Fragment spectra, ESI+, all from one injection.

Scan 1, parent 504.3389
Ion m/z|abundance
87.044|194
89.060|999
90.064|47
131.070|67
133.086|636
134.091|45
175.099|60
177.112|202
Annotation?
[M+NH4]+ of C22H46O11; best candidate, uncertain: CCOCCOCCOCCOCCOCCOCCOCCOCCOCCOCCO. Class: Organooxygen compounds. Estimated probability 0.62. RT = 153 s.
Ranked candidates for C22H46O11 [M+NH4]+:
CCOCCOCCOCCOCCOCCOCCOCCOCCOCCOCCO, p=62%
OCCOCCOCCOCCOCCCCOCCOCCOCCOCCOCCO, p=3%
other, p=35%
Peak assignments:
177.112 C8H17O4+
133.086 C6H13O3+
131.070 C6H11O3+
89.060 C4H9O2+
87.044 C4H7O2+

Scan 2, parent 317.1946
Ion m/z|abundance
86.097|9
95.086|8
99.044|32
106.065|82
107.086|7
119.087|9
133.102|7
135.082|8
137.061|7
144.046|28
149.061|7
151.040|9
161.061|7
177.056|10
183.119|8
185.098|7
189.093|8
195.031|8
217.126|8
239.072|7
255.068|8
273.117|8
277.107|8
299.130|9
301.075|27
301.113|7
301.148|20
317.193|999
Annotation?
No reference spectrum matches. No formula scored well. Small ions: 133.102 C10H13+, 119.087 C9H11+, 107.086 C8H11+, 106.065 C7H8N+, 95.086 C7H11+, 86.097 C5H12N+. RT = 154 s

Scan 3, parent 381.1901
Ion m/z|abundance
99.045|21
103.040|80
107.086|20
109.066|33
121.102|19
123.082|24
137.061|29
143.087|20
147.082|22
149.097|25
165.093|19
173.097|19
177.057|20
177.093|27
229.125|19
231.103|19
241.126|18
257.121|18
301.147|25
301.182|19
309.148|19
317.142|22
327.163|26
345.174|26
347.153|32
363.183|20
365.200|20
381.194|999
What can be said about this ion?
Best ion formula, uncertain: C20H29O7+. Estimated probability 0.61. RT = 155 s.
Peak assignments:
381.194 precursor
363.183 C20H27O6+ (H2O lost)
309.148 C20H21O3+ (H8O4 lost)
301.182 C19H25O3+ (CH4O4 lost)
231.103 C14H15O3+ (C6H14O4 lost)
173.097 C12H13O+
149.097 C10H13O+
143.087 C11H11+
123.082 C8H11O+
121.102 C9H13+
109.066 C7H9O+
107.086 C8H11+
103.040 C4H7O3+
99.045 C5H7O2+

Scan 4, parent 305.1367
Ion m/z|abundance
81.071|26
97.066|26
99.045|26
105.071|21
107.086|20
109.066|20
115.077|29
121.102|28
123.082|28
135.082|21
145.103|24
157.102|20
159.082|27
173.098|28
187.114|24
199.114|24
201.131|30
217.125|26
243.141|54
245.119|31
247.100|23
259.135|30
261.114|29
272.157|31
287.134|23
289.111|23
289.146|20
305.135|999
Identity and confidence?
Best ion formula, uncertain: C15H22NaO5+. A better scan would help confirm this. RT = 155 s

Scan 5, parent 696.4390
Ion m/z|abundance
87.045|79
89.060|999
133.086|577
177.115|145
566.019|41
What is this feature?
[M+NH4]+ of C30H62O16, probably HO-PEG15-OH, OCCOCCOCCOCCOCCOCCOCCOCCOCCOCCOCCOCCOCCOCCOCCO. Class: Organooxygen compounds. Estimated probability 0.88. RT = 155 s.
Ranked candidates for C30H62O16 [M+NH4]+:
HO-PEG15-OH, OCCOCCOCCOCCOCCOCCOCCOCCOCCOCCOCCOCCOCCOCCOCCO, p=88%
other, p=12%
Peak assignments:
133.086 C6H13O3+ (piece *CCOCCOCCO)
89.060 C4H9O2+ (piece *CCOCCO)
87.045 C4H7O2+

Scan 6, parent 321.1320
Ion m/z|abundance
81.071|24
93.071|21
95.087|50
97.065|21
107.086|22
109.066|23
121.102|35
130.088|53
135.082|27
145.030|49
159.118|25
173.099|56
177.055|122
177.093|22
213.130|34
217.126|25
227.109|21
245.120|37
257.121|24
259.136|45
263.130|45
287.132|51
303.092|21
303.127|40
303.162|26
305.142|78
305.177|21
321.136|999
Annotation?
Composition C17H21O6+; not identified further. A better scan would help confirm this. RT = 156 s

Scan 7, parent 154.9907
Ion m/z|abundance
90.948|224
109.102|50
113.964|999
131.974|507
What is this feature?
Reads as inorganic or metal-containing ion. Estimated probability 0.80. RT = 156 s

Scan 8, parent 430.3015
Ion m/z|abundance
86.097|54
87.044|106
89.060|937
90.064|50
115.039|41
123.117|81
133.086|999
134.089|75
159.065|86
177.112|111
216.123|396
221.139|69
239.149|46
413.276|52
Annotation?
Best ion formula, uncertain: C19H44NO9+. Estimated probability 0.54. RT = 156 s.
Peak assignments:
413.276 C19H41O9+ (NH3 lost)
239.149 C10H23O6+ (C9H21NO3 lost)
221.139 C10H21O5+
216.123 C10H18NO4+
177.112 C8H17O4+
159.065 C7H11O4+
133.086 C6H13O3+
123.117 C9H15+
115.039 C5H7O3+
89.060 C4H9O2+
87.044 C4H7O2+

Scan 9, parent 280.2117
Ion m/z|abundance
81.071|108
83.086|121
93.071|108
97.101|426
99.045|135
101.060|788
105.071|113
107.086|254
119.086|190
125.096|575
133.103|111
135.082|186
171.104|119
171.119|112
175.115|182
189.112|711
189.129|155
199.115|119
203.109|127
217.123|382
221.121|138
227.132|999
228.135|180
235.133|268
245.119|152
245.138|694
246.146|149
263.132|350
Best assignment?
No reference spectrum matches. No formula scored well. Small ions: 119.086 C9H11+, 107.086 C8H11+, 105.071 C8H9+, 97.101 C7H13+, 93.071 C7H9+, 83.086 C6H11+, 81.071 C6H9+. RT = 156 s

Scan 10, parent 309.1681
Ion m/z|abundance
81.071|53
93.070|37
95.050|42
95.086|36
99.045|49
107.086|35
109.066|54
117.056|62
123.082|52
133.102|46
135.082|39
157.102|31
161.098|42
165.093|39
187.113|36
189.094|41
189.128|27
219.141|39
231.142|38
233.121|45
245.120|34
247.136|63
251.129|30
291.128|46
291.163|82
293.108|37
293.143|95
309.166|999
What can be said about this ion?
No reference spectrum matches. No formula scored well. Small ions: 157.102 C12H13+, 133.102 C10H13+, 109.066 C7H9O+, 107.086 C8H11+, 99.045 C5H7O2+, 95.086 C7H11+, 95.050 C6H7O+, 93.070 C7H9+, 81.071 C6H9+. RT = 156 s

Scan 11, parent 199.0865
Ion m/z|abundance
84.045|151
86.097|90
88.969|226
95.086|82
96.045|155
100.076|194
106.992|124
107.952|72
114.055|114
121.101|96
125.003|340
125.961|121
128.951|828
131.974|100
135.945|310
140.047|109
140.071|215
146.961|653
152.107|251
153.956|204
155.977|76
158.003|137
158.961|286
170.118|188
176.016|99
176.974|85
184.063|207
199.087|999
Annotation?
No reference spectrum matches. No formula scored well. Small ions: 121.101 C9H13+, 86.097 C5H12N+. RT = 157 s

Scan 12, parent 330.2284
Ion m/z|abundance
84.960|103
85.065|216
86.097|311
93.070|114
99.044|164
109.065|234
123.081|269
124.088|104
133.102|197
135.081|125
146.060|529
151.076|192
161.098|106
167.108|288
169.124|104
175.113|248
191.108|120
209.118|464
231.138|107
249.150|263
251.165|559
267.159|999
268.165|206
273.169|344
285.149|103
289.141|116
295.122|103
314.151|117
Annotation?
Best ion formula, uncertain: C17H32NO5+. A better scan would help confirm this. Estimated probability 0.85. RT = 158 s.
Peak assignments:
273.169 C14H25O5+ (C3H7N lost)
267.159 C15H23O4+ (C2H9NO lost)
251.165 C15H23O3+ (C2H9NO2 lost)
249.150 C15H21O3+ (C2H11NO2 lost)
231.138 C15H19O2+ (C2H13NO3 lost)
175.113 C12H15O+ (C5H17NO4 lost)
169.124 C10H17O2+ (C7H15NO3 lost)
167.108 C10H15O2+ (C7H17NO3 lost)
151.076 C9H11O2+ (C8H21NO3 lost)
135.081 C9H11O+ (C8H21NO4 lost)
133.102 C10H13+ (C7H19NO5 lost)
123.081 C8H11O+
109.065 C7H9O+
99.044 C5H7O2+
93.070 C7H9+
85.065 C5H9O+

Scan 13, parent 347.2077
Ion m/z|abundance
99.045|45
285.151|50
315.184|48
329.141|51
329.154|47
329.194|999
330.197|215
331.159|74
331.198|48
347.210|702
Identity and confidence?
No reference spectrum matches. Candidate ion formulas, none certain: C17H31O7+ (42% of fragment height). The first would be C17H30O7 as [M+H]+. Assuming C17H31O7+: main product ions: 329.194 C17H29O6+, 99.045 C5H7O2+. RT = 158 s

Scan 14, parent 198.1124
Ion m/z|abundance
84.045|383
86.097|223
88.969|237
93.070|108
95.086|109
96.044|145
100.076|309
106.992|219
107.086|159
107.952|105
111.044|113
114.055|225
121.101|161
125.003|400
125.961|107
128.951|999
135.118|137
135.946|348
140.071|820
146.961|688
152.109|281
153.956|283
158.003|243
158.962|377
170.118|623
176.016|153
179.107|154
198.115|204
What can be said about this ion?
Best ion formula, uncertain: C10H16NO3+. The call may need more than this one scan. Some main peaks are unassigned, so the spectrum may be mixed. RT = 159 s

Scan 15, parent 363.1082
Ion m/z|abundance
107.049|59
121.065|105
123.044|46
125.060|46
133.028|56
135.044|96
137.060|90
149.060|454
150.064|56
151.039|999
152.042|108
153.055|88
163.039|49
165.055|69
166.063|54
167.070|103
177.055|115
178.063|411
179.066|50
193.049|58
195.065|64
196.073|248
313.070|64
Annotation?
Likely formula C18H18O8 ([M+H]+, ion C18H19O8+). Estimated probability 0.88. RT = 159 s.
Ranked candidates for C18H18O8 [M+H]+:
COc1cc(C(=O)C(CO)Oc2ccc(C(=O)O)cc2OC)ccc1O (in silico), p=18%
other, p=82%
Peak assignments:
313.070 C17H13O6+ (CH6O2 lost)
195.065 C10H11O4+ (C8H8O4 lost)
193.049 C10H9O4+ (C8H10O4 lost)
177.055 C10H9O3+ (C8H10O5 lost)
167.070 C9H11O3+ (C9H8O5 lost)
165.055 C9H9O3+ (C9H10O5 lost)
163.039 C9H7O3+
153.055 C8H9O3+
151.039 C8H7O3+
149.060 C9H9O2+
137.060 C8H9O2+
135.044 C8H7O2+
133.028 C8H5O2+
125.060 C7H9O2+
123.044 C7H7O2+
121.065 C8H9O+
107.049 C7H7O+

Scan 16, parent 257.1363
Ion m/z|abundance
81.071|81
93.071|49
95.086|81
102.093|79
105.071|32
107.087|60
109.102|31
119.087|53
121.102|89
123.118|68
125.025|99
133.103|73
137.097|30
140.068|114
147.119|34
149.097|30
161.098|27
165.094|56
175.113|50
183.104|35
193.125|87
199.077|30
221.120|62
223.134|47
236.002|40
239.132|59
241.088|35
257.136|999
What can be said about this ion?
Best ion formula, uncertain: C13H21O5+. Another ion of the same compound would help confirm this. RT = 160 s

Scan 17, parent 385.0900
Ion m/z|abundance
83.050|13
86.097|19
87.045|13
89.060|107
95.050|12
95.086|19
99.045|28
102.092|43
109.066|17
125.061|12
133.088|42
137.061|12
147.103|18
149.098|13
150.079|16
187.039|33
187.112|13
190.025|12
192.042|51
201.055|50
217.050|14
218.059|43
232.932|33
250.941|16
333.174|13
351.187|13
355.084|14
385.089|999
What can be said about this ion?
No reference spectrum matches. Candidate ion formulas, none certain: C15H17N2O10+ (84% of fragment height). Small ions: 109.066 C7H9O+, 102.092 C5H12NO+, 95.086 C7H11+, 95.050 C6H7O+, 89.060 C4H9O2+, 87.045 C4H7O2+, 86.097 C5H12N+, 83.050 C5H7O+. RT = 161 s

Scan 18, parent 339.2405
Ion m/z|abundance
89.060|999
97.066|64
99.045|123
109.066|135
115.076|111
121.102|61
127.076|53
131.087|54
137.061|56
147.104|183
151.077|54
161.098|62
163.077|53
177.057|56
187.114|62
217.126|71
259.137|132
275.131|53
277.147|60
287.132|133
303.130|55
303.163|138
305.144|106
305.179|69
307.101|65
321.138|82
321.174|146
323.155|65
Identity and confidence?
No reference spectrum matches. No formula scored well. Small ions: 131.087 C10H11+, 127.076 C7H11O2+, 121.102 C9H13+, 115.076 C6H11O2+, 109.066 C7H9O+, 99.045 C5H7O2+, 97.066 C6H9O+, 89.060 C4H9O2+. RT = 162 s

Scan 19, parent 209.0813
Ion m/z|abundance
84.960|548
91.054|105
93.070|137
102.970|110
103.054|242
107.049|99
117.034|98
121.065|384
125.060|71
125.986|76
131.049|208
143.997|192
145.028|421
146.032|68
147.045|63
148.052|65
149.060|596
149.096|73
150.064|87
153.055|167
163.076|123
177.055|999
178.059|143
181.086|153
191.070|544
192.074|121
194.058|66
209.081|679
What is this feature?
[M+H]+ of C11H12O4; probably Sinapaldehyde, COc1cc(C=CC=O)cc(OC)c1O or a near isomer. Estimated probability 0.84. RT = 162 s.
Ranked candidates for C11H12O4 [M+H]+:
Sinapaldehyde, COc1cc(C=CC=O)cc(OC)c1O, p=49%
COc1cc(C2(C=O)CC2)cc(O)c1O, p=8%
other, p=43%
Peak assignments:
209.081 precursor
191.070 C11H11O3+ (H2O lost)
181.086 C10H13O3+ (CO lost)
177.055 C10H9O3+ (CH4O lost)
163.076 C10H11O2+ (CH2O2 lost)
153.055 C8H9O3+ (C3H4O lost)
149.060 C9H9O2+ (C2H4O2 lost)
147.045 C9H7O2+ (C2H6O2 lost)
145.028 C9H5O2+ (C2H8O2 lost)
131.049 C9H7O+ (C2H6O3 lost)
125.060 C7H9O2+ (C4H4O2 lost)
121.065 C8H9O+ (C3H4O3 lost)
117.034 C8H5O+ (C3H8O3 lost)
107.049 C7H7O+ (C4H6O3 lost)
103.054 C8H7+ (C3H6O4 lost)
93.070 C7H9+ (C4H4O4 lost)
91.054 C7H7+ (C4H6O4 lost)

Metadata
Species: Zea mays
Acquired on: Q-Exactive
Preparation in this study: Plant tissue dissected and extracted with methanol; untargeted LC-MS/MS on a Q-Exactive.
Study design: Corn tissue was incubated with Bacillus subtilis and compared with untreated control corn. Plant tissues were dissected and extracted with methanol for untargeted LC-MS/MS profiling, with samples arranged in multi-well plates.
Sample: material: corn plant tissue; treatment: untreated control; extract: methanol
Dataset: Corn-Bacillus Interaction V
Repository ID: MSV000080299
